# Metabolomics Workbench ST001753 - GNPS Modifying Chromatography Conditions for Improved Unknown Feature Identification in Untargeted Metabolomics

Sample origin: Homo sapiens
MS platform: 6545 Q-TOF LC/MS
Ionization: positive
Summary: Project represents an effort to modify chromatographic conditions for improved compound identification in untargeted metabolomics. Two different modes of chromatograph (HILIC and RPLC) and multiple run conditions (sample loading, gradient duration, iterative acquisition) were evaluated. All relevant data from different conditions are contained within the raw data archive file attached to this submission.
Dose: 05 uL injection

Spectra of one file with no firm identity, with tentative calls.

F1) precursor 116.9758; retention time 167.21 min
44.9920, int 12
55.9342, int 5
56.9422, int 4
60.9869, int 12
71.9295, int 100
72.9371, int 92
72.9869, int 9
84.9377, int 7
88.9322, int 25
Likely inorganic or metal-containing ion.

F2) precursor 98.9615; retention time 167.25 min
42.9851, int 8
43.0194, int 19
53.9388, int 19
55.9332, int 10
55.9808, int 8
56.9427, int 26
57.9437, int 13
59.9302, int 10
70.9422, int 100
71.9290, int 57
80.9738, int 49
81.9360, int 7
Likely inorganic or metal-containing ion.

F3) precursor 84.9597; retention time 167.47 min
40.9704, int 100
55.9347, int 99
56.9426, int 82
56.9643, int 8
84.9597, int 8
Likely inorganic or metal-containing ion.

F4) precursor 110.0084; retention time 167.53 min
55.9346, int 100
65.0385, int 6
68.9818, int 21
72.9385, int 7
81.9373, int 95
Likely inorganic or metal-containing ion.

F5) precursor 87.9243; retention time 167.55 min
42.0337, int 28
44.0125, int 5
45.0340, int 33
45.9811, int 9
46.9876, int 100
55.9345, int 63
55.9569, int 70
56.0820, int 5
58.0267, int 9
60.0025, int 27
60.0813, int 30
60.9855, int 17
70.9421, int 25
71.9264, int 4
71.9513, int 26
Likely inorganic or metal-containing ion.

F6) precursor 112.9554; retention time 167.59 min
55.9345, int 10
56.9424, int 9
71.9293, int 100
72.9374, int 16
Likely inorganic or metal-containing ion.

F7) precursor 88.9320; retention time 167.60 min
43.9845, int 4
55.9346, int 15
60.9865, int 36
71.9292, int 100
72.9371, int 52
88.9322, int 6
Likely inorganic or metal-containing ion.

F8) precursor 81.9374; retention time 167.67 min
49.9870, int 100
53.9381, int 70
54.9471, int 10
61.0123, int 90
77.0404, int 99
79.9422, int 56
Likely inorganic or metal-containing ion.

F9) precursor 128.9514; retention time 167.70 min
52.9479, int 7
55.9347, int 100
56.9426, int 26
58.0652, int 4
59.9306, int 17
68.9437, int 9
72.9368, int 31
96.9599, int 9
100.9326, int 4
Likely inorganic or metal-containing ion.

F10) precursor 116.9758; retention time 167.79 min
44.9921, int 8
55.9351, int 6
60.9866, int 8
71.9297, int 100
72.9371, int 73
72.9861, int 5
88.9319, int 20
Likely inorganic or metal-containing ion.

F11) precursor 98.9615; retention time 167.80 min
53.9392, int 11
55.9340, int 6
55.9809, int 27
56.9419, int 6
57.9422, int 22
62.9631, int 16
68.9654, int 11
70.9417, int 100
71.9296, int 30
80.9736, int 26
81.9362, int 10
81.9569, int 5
Likely inorganic or metal-containing ion.

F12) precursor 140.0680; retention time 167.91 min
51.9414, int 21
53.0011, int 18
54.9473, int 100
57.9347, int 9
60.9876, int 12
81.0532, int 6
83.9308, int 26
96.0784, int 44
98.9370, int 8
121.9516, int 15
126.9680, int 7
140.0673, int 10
Ion formula probably C5H11NNaO2+. The call may need more than this one scan. Some main peaks are unassigned, so the spectrum may be mixed.

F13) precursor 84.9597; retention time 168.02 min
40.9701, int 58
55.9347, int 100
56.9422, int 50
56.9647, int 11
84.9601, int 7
Likely inorganic or metal-containing ion.

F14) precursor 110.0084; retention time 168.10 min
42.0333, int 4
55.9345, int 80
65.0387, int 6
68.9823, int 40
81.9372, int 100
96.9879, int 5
Likely inorganic or metal-containing ion.

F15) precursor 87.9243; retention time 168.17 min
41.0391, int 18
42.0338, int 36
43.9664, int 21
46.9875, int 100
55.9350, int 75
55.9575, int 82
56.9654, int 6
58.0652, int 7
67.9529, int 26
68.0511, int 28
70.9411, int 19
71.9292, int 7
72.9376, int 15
Likely inorganic or metal-containing ion.

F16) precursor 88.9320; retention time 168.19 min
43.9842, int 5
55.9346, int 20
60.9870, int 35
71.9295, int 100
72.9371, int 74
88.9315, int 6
Likely inorganic or metal-containing ion.

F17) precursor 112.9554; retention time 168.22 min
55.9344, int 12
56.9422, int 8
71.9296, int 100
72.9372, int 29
Likely inorganic or metal-containing ion.

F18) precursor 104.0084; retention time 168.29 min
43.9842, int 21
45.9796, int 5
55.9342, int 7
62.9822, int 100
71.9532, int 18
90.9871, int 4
Likely inorganic or metal-containing ion.

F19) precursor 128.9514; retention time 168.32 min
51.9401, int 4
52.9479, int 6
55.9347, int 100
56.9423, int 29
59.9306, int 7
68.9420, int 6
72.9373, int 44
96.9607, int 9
Likely inorganic or metal-containing ion.

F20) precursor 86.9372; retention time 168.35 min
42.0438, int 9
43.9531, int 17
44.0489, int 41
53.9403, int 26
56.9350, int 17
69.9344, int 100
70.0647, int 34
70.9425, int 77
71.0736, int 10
Formula: undetermined. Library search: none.

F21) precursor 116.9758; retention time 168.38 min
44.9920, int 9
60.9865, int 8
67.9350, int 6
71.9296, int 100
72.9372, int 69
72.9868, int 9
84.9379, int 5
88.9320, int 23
Likely inorganic or metal-containing ion.

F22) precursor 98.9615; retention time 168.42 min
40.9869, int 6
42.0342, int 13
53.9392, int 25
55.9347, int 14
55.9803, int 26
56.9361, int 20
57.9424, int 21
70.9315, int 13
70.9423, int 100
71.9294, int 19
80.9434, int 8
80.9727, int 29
Likely inorganic or metal-containing ion.

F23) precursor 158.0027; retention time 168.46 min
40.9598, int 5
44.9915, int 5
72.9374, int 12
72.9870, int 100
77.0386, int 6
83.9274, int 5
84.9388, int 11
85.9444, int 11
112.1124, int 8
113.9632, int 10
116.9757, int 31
Likely inorganic or metal-containing ion.

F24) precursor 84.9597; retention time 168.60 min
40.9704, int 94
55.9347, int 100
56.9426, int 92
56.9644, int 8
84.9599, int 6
Likely inorganic or metal-containing ion.

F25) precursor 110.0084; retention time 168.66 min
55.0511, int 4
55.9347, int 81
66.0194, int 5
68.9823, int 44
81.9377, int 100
Likely inorganic or metal-containing ion.
